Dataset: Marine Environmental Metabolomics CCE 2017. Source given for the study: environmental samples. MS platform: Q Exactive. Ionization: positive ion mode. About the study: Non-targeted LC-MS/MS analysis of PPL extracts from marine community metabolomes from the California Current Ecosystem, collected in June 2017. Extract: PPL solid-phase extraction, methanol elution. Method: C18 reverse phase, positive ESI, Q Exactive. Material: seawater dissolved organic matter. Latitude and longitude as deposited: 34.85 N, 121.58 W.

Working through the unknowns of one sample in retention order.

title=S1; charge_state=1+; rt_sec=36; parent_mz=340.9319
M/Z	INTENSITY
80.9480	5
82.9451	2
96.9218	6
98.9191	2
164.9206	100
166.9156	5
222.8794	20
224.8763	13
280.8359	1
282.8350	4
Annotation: Likely inorganic or metal-containing ion. Confidence 0.80.

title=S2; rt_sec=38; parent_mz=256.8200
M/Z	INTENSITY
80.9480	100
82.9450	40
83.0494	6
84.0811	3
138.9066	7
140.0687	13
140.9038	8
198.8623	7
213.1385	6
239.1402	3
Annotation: Likely inorganic or metal-containing ion. Confidence 0.80.

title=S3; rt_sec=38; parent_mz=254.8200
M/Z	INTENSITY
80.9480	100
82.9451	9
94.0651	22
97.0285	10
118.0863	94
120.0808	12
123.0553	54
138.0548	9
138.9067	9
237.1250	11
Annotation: Likely inorganic or metal-containing ion. This scan alone may not settle the call. Confidence 0.78.

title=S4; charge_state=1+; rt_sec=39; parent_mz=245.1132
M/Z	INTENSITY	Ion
86.0964	2	C5H12N+
137.0706	2	C7H9N2O+
146.0812	2	C6H12NO3+ loss of C4H5NO2
151.0860	2	C8H11N2O+ loss of C2H6O4
184.0841	2
186.1000	24
199.1079	2	C9H15N2O3+ loss of CH2O2
209.0923	5	C10H13N2O3+ loss of 2 H2O
230.0898	15	C9H14N2O5+•
245.1125	100	C10H17N2O5+ precursor
Annotation: Likely Palythine, COC1=C(NCC(=O)O)CC(O)(CO)CC1=N (C10H16N2O5, [M+H]+). Class: Carboxylic acids and derivatives. Confidence 0.79.
Structure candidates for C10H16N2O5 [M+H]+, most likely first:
- Palythine, COC1=C(NCC(=O)O)CC(O)(CO)CC1=N (79%)
- other (21%)

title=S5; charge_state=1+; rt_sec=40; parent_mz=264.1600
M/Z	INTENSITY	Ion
83.0493	2	C5H7O+
144.0654	2	C6H10NO3+
160.1118	2	C11H14N+
190.1232	1	C12H16NO+ loss of C3H6O2
196.0968	3	C10H14NO3+ loss of C5H8
204.1024	1	C12H14NO2+ loss of C3H8O
218.1177	2	C13H16NO2+ loss of C2H6O
246.1112	4
246.1487	3	C15H20NO2+ loss of H2O
264.1593	100	C15H22NO3+ precursor
Annotation: Tentative composition C15H22NO3+. This scan alone may not settle the call. Confidence 0.89.

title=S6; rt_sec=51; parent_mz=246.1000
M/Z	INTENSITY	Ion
136.0757	6	C8H10NO+
146.0812	5	C6H12NO3+
152.0707	17	C8H10NO2+ loss of C2H6O4
154.0863	7	C8H12NO2+ loss of C2H4O4
168.0655	4	C8H10NO3+ loss of C2H6O3
182.0811	8	C9H12NO3+ loss of CH2O2 + H2O
198.0760	5	C9H12NO4+ loss of CH4O2
200.0917	31	C9H14NO4+ loss of CH2O2
210.0762	10	C10H12NO4+ loss of 2 H2O
246.0970	100	C10H16NO6+ precursor
Annotation: C10H16NO6+; most likely C10H15NO6 as [M+H]+. No structure assigned. Class: Carboxylic acids and derivatives. Confidence 0.77.

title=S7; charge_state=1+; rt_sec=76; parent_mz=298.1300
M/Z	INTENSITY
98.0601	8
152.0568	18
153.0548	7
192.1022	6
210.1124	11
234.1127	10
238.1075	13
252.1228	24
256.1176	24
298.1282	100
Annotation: Fragments with one fitting formula: 153.0548 C8H9O3+, 98.0601 C5H8NO+.

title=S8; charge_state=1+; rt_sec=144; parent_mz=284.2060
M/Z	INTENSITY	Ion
89.0598	65	C4H9O2+
133.0859	51
151.0965	5	C6H15O4+
177.1124	10
195.1223	5	C8H19O5+ loss of C4H11NO
220.0973	4
239.1490	100	C10H23O6+ loss of C2H7N
248.1286	4
266.0985	8
266.1393	10
Annotation: Tentatively 3,6,9,12,15-Pentaoxaheptadecan-1-ol, CCOCCOCCOCCOCCOCCO (C12H26O6, [M+NH4]+). Class: Organooxygen compounds. Confidence 0.53.
Structure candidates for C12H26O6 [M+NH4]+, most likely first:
- 3,6,9,12,15-Pentaoxaheptadecan-1-ol, CCOCCOCCOCCOCCOCCO (53%)
- other (47%)

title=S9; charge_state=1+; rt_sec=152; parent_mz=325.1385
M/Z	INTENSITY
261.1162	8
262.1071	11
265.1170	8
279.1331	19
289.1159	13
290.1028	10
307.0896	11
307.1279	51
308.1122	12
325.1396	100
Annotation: The ion is C15H21N2O6+.

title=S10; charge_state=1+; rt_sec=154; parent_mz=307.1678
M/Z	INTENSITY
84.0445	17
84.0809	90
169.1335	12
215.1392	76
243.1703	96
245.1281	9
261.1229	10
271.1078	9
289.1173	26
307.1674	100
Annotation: Fragments with one fitting formula: 169.1335 C9H17N2O+, 84.0809 C5H10N+, 84.0445 C4H6NO+. Commonly read as 84.0809 (lysine or pipecolate immonium), 84.0445 (glutamate or glutamine fragment), though other structures fit. Ranked ion formulas (unconfirmed): C13H27N2O4S+ (57% of fragment height).

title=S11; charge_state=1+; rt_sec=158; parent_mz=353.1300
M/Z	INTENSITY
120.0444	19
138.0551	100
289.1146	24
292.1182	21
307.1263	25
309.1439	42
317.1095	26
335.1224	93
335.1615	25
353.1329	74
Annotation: Reads as calcium adduct ion (CaC11H27N3O5S+). Confidence 0.66.

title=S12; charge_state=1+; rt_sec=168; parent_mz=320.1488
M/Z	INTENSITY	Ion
202.1225	7	C13H16NO+
202.1591	5	C14H20N+
230.1541	59	C15H20NO+ loss of C2H2O4
240.1380	4	C16H18NO+ loss of CH4O4
246.1492	11	C15H20NO2+ loss of C2H2O3
258.1488	23	C16H20NO2+ loss of CH2O3
276.1589	10	C16H22NO3+ loss of CO2
302.1122	6
302.1427	4
320.1494	100	C17H22NO5+ precursor
Annotation: C17H22NO5+; most likely C17H21NO5 as [M+H]+. No structure assigned. Confidence 0.88.

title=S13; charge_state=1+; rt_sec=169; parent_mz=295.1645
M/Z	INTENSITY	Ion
86.0966	88	C5H12N+
136.0758	13	C8H10NO+
165.0548	8	C9H9O3+
182.0815	17	C9H12NO3+
249.1204	9
259.1036	7
277.1173	35
277.1535	8
278.1022	8
295.1670	100	C15H23N2O4+ precursor
Annotation: [M+H]+ of C15H22N2O4; probably Ile-Tyr, CCC(C)C(N)C(=O)NC(Cc1ccc(O)cc1)C(=O)O or a near isomer. Class: Carboxylic acids and derivatives. Confidence 0.75.
Structure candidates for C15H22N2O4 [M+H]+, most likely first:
- H-Leu-Tyr-OH, CC(C)CC(N)C(=O)NC(Cc1ccc(O)cc1)C(=O)O (19%)
- Ile-Tyr, CCC(C)C(N)C(=O)NC(Cc1ccc(O)cc1)C(=O)O (12%)
- other (69%)

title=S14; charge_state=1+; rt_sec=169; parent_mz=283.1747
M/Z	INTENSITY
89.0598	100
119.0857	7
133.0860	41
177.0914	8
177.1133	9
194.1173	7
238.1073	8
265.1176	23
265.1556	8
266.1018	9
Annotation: Fragments with one fitting formula: 119.0857 C9H11+, 89.0598 C4H9O2+. Commonly read as 89.0598 (polyethylene glycol unit), though other structures fit. Ranked ion formulas (unconfirmed): C12H27O7+ (40% of fragment height).

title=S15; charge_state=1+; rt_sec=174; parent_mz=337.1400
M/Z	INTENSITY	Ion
273.1149	9
274.1078	7	C15H16NO4+ loss of CH5NO2
277.1170	9
291.1310	13
301.1151	9
319.0885	7
319.1282	47	C16H19N2O5+ loss of H2O
319.1657	11
320.1143	7
337.1389	100	C16H21N2O6+ precursor
Annotation: Tentative composition C16H21N2O6+. This scan alone may not settle the call. Confidence 0.83.
